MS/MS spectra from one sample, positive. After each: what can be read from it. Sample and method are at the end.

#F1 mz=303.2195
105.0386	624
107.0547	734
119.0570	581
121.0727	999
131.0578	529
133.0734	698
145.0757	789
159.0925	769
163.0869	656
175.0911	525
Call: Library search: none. No confident formula. Low-mass fragments fit 145.0757 C9H9N2+. RT = 0.0 min

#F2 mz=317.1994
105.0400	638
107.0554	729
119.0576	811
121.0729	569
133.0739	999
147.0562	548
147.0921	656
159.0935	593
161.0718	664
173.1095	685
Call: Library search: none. No confident formula. Low-mass fragments fit 147.0921 C9H11N2+. RT = 0.0 min

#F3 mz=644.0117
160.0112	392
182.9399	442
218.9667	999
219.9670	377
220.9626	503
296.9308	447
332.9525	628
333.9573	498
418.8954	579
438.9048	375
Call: Likely inorganic or metal-containing ion. A better scan would help confirm this. Confidence 0.78. RT = 0.2 min

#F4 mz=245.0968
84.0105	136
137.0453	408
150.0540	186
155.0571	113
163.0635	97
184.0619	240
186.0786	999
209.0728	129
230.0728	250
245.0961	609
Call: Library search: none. No confident formula. RT = 0.3 min

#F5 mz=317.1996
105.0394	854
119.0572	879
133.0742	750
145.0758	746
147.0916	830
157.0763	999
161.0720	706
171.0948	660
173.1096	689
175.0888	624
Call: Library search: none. No confident formula. Low-mass fragments fit 157.0763 C10H9N2+, 147.0916 C9H11N2+, 145.0758 C9H9N2+. RT = 0.7 min

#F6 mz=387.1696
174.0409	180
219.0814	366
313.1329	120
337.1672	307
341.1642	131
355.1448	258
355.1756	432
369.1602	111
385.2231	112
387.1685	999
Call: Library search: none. No confident formula. Neutral losses: CH2O2 to 341.1642. Low-mass fragments fit 174.0409 C7H4N5O+. RT = 0.8 min

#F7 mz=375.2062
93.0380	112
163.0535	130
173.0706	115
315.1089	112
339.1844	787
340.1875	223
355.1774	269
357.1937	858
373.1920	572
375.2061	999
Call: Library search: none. No confident formula. Neutral losses: 2 H2O to 339.1844. RT = 1.0 min

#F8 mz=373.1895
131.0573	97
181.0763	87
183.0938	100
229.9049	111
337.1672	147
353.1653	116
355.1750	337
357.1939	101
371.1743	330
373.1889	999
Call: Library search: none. No confident formula. Neutral losses: 2 H2O to 337.1672. RT = 1.3 min

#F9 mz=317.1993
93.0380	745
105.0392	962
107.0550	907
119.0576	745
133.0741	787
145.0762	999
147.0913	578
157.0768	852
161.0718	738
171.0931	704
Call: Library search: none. No confident formula. Low-mass fragments fit 147.0913 C9H11N2+, 145.0762 C9H9N2+. RT = 1.4 min

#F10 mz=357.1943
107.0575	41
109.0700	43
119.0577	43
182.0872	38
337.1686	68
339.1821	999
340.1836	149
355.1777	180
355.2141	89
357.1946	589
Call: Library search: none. Tentative formulas, best first: C17H30N2O4P+, score 0.88. Top candidate: [M+H]+ of C17H29N2O4P. Neutral losses: H2O to 339.1821. RT = 1.7 min

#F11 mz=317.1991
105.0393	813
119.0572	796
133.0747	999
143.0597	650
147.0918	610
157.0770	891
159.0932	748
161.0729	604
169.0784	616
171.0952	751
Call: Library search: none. No confident formula. Low-mass fragments fit 147.0918 C9H11N2+. RT = 2.0 min

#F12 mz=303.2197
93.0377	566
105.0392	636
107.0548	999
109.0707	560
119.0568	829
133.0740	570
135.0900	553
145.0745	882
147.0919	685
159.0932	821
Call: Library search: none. No confident formula. Low-mass fragments fit 147.0919 C9H11N2+. RT = 2.3 min

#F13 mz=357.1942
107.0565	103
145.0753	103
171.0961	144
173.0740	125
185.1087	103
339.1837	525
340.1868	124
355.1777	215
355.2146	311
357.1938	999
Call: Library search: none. No confident formula. Neutral losses: H2O to 339.1837. RT = 2.4 min

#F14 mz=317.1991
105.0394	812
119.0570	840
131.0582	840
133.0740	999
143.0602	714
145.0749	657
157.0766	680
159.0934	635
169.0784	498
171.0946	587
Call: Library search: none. No confident formula. Low-mass fragments fit 143.0602 C9H7N2+. RT = 2.9 min

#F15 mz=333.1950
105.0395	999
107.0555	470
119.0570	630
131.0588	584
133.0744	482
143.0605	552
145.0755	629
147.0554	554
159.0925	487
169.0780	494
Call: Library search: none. No confident formula. Low-mass fragments fit 145.0755 C9H9N2+, 143.0605 C9H7N2+. RT = 3.0 min

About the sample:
Organism: Lobophytum sp.
Acquired on: maXis
Material: soft coral extract
Title: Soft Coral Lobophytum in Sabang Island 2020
